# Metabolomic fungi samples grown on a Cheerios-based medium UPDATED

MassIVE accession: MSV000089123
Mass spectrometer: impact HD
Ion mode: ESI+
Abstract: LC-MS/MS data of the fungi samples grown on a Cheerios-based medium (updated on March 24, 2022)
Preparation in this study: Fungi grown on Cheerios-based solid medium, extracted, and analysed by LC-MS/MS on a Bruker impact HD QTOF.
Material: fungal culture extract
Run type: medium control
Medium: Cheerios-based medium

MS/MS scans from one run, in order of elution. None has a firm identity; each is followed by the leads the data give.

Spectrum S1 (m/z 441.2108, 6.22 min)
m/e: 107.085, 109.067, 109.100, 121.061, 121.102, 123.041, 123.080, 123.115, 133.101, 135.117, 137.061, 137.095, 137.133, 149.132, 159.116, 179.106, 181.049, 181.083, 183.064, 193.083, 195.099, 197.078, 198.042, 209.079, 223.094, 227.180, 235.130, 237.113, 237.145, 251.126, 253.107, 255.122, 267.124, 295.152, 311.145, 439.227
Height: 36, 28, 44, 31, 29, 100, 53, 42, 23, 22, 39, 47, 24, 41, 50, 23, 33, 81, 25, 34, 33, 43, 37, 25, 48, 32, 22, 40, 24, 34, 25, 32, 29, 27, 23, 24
assignment: C8H11+, -, -, -, C9H13+, -, -, -, C10H13+, C10H15+, -, C9H13O+, C10H17+, C11H17+, -, -, C9H9O4+, -, C7H12NaO4+, C9H14NaO3+, -, C8H14NaO4+, -, -, C10H16NaO4+, C17H23+, C12H20NaO3+, -, C12H22NaO3+, C12H20NaO4+, -, -, C14H19O5+, C14H24NaO5+, C14H24NaO6+, -
Which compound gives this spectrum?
Ion C20H34NaO9+, likely [M+Na]+ of C20H34O9; structure open. This scan alone may not settle the call.

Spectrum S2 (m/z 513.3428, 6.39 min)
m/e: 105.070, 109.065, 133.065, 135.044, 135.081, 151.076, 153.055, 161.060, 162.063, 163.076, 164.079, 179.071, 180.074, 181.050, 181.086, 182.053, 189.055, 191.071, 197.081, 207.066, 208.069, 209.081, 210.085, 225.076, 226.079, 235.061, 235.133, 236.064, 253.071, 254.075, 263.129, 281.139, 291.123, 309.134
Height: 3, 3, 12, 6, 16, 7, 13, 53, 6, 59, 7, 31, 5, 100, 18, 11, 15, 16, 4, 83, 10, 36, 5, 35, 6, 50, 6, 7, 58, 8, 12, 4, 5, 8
assignment: -, -, C9H9O+, C8H7O2+, C9H11O+, C9H11O2+, C8H9O3+, C10H9O2+, -, C10H11O2+, -, C10H11O3+, -, C9H9O4+, -, -, C11H9O3+, C11H11O3+, C10H13O4+, C11H11O4+, -, -, -, C11H13O5+, -, C12H11O5+, C14H19O3+, -, C12H13O6+, -, C15H19O4+, C15H21O5+, -, -
Best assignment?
Ion C28H49O8+, likely [M+H]+ of C28H48O8; structure open.

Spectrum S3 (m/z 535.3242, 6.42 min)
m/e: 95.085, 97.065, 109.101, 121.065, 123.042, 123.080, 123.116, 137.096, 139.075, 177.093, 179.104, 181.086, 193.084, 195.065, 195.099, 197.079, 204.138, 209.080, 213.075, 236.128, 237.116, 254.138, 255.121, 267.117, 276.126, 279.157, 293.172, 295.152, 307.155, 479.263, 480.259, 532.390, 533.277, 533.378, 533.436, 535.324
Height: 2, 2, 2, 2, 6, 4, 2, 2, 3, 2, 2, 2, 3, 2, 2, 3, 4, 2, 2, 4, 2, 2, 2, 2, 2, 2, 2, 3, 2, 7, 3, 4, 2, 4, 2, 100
assignment: C7H11+, C6H9O+, C8H13+, C8H9O+, -, -, C9H15+, C9H13O+, C8H11O2+, C11H13O2+, C9H16NaO2+, -, C9H14NaO3+, C10H11O4+, -, C8H14NaO4+, -, -, -, -, -, -, -, -, -, -, C15H26NaO4+, -, C17H23O5+, C24H40NaO8+, -, -, -, -, -, precursor
Annotation?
Ion C28H48NaO8+, likely [M+Na]+ of C28H48O8; structure open. This ion alone may not settle the call.

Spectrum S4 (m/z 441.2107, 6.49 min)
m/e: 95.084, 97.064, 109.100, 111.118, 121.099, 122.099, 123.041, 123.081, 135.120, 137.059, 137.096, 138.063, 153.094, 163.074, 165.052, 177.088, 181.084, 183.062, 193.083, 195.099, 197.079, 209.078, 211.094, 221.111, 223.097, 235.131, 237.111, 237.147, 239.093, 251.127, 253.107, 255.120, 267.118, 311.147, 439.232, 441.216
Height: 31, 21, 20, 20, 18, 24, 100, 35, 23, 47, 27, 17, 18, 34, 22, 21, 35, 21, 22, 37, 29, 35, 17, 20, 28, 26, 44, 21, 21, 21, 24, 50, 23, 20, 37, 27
assignment: -, C6H9O+, C8H13+, C8H15+, -, -, -, -, -, -, C9H13O+, -, -, -, C7H10NaO3+, C9H14NaO2+, -, C7H12NaO4+, C9H14NaO3+, -, C8H14NaO4+, -, C9H16NaO4+, -, C12H15O4+, C12H20NaO3+, -, -, C12H15O5+, -, C13H17O5+, C11H20NaO5+, -, -, -, -
What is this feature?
Ion C20H34NaO9+, likely [M+Na]+ of C20H34O9; structure open. This scan alone may not settle the call.

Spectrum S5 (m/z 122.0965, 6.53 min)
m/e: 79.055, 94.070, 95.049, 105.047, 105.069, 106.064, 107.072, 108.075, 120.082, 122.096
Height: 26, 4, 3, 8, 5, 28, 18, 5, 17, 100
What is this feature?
Ion formula C8H12N+; adduct and structure open. This scan alone may not settle the call.

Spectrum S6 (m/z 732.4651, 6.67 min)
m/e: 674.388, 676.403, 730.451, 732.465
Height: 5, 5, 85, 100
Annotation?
Ranked ion formulas (unconfirmed): C39H67NNaO10+ (95% of fragment height).

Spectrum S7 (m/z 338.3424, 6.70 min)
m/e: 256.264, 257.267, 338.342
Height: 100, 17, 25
assignment: C16H34NO+, -, precursor
What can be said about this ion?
Likely N-cyclohexylhexadecanamide, CCCCCCCCCCCCCCCC(=O)NC1CCCCC1 or a close isomer (C22H43NO, [M+H]+). Likely class: Fatty Acyls.
Chance of each structure for C22H43NO [M+H]+: N-cyclohexylhexadecanamide, CCCCCCCCCCCCCCCC(=O)NC1CCCCC1 (0.74) | not listed (0.26)

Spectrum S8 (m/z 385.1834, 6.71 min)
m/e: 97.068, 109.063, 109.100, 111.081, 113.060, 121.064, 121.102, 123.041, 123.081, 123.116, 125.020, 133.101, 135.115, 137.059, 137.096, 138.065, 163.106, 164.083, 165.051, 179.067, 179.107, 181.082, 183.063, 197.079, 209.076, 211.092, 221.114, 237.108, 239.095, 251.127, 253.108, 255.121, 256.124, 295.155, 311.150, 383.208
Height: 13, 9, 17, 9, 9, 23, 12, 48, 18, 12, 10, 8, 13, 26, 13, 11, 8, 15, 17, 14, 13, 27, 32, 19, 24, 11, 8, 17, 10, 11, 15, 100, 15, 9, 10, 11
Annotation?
Low-mass fragments fit 133.101 C10H13+, 123.116 C9H15+, 121.102 C9H13+, 111.081 C7H11O+.

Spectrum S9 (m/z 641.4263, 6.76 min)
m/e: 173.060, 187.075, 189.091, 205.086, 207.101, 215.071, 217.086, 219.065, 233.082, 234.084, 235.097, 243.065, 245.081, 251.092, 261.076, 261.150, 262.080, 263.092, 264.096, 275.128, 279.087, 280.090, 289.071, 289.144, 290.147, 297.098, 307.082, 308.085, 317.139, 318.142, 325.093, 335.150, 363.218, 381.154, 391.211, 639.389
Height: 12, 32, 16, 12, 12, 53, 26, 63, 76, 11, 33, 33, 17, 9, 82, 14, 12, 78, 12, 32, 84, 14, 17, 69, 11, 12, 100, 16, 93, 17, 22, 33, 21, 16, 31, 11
assignment: C11H9O2+, C12H11O2+, C12H13O2+, C12H13O3+, C12H15O3+, C13H11O3+, C13H13O3+, C12H11O4+, C13H13O4+, -, C13H15O4+, C14H11O4+, C14H13O4+, C13H15O5+, C14H13O5+, C16H21O3+, -, C14H15O5+, -, C16H19O4+, C14H15O6+, -, C15H13O6+, C17H21O4+, -, C14H17O7+, C15H15O7+, -, C18H21O5+, -, C15H17O8+, C18H23O6+, C21H31O5+, -, -, -
What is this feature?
Ion formula probably C35H61O10+. This ion alone may not settle the call.

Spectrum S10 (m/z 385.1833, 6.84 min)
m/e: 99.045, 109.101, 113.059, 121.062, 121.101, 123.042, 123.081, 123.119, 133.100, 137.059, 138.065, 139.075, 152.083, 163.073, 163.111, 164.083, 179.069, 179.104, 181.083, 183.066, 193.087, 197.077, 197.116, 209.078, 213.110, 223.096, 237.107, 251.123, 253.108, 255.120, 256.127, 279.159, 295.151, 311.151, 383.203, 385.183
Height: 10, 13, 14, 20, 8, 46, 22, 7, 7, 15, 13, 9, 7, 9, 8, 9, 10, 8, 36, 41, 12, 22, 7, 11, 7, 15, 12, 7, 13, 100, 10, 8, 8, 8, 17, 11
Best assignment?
Low-mass fragments fit 121.101 C9H13+, 109.101 C8H13+, 99.045 C5H7O2+.

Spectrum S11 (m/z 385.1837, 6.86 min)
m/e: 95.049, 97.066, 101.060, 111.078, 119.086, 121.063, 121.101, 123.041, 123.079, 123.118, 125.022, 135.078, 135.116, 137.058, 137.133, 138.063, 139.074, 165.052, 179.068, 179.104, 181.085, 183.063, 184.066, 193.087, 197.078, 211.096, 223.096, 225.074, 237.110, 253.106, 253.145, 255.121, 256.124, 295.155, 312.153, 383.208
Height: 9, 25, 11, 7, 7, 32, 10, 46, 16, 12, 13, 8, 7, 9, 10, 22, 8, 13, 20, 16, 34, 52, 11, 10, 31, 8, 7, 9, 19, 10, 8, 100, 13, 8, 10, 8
assignment: C6H7O+, C6H9O+, C5H9O2+, C5H12NaO+, C9H11+, C6H10NaO+, C9H13+, -, -, C9H15+, C4H6NaO3+, C7H12NaO+, C10H15+, -, C10H17+, -, C6H12NaO2+, C7H10NaO3+, C8H12NaO3+, C9H16NaO2+, -, C7H12NaO4+, -, C11H13O3+, C8H14NaO4+, C11H15O4+, C10H16NaO4+, C9H14NaO5+, -, C11H18NaO5+, C14H21O4+, C11H20NaO5+, -, C16H23O5+, -, -
Which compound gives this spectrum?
Ion formula probably C17H30NaO8+.

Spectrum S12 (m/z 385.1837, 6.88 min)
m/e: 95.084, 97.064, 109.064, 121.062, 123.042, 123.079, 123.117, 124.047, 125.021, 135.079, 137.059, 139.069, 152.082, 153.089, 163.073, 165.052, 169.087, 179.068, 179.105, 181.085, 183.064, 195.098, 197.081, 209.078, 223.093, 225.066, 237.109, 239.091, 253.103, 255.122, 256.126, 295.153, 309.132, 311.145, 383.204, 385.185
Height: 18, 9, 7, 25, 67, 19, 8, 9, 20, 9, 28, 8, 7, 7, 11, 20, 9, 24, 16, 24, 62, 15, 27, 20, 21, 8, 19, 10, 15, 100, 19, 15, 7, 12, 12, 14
assignment: -, C6H9O+, C5H10NaO+, C6H10NaO+, -, -, C9H15+, -, C4H6NaO3+, C7H12NaO+, -, -, -, C7H14NaO2+, C8H12NaO2+, C7H10NaO3+, -, C8H12NaO3+, C9H16NaO2+, -, C7H12NaO4+, -, C10H13O4+, -, C10H16NaO4+, -, -, C10H16NaO5+, C11H18NaO5+, -, -, -, -, C14H24NaO6+, -, precursor
Which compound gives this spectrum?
Ion formula probably C17H30NaO8+.

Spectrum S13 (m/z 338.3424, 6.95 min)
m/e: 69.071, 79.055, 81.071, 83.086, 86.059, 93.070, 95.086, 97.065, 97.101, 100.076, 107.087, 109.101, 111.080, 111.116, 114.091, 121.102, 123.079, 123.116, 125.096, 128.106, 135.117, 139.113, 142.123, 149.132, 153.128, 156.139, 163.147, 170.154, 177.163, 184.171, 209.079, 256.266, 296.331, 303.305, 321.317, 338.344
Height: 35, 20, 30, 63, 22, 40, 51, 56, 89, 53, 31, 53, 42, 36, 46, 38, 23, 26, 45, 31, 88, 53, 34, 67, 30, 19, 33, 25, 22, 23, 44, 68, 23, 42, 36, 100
assignment: C5H9+, C6H7+, C6H9+, C6H11+, C4H8NO+, C7H9+, C7H11+, C6H9O+, C7H13+, C5H10NO+, C8H11+, C8H13+, C7H11O+, C8H15+, C6H12NO+, C9H13+, -, C9H15+, C8H13O+, C7H14NO+, C10H15+, C9H15O+, C8H16NO+, C11H17+, C10H17O+, C9H18NO+, -, C10H20NO+, C13H21+, C11H22NO+, -, -, C20H42N+, C22H39+, C22H41O+, precursor
What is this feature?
Ion C22H44NO+, likely [M+H]+ of C22H43NO; structure open. Likely class: Fatty Acyls.

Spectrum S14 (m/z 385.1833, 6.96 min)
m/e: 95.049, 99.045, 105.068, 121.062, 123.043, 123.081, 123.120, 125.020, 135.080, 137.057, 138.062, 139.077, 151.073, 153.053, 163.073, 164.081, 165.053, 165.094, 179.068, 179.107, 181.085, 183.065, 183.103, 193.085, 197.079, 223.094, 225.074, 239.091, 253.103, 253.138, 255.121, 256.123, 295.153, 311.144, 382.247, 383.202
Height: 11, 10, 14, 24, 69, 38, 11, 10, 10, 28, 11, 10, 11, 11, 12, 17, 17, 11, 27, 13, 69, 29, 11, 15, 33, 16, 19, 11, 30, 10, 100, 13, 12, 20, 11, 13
assignment: C6H7O+, C5H7O2+, -, C6H10NaO+, -, -, -, C4H6NaO3+, C9H11O+, -, -, -, C7H12NaO2+, C6H10NaO3+, C8H12NaO2+, -, C7H10NaO3+, -, C8H12NaO3+, C11H15O2+, -, C9H11O4+, C10H15O3+, C11H13O3+, C8H14NaO4+, C10H16NaO4+, C9H14NaO5+, C10H16NaO5+, C11H18NaO5+, -, -, -, -, -, -, -
What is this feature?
Ion formula probably C17H30NaO8+.

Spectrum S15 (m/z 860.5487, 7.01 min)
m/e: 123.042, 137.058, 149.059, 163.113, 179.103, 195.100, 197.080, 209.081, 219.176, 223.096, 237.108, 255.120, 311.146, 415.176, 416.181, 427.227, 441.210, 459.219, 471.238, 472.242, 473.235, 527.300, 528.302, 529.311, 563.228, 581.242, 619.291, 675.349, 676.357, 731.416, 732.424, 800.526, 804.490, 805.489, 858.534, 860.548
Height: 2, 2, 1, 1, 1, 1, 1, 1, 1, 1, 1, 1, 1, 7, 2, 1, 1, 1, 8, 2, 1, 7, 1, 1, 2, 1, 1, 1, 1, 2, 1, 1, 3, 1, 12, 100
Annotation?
Mass differences fit C4H8 to 804.490. Low-mass fragments fit 163.113 C11H15O+.

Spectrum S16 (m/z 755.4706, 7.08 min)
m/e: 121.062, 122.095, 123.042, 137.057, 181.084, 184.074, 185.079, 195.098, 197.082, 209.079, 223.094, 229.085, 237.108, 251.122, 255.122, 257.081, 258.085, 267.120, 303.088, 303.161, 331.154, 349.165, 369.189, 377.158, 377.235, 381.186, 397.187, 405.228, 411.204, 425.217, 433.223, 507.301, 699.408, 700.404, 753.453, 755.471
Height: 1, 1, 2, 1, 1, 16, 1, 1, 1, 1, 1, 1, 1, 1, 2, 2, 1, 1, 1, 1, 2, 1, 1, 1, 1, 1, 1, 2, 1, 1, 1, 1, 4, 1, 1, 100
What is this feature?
Mass differences fit C4H8 to 699.408. Ranked ion formulas (unconfirmed): C42H68NaO10+ (96% of fragment height).
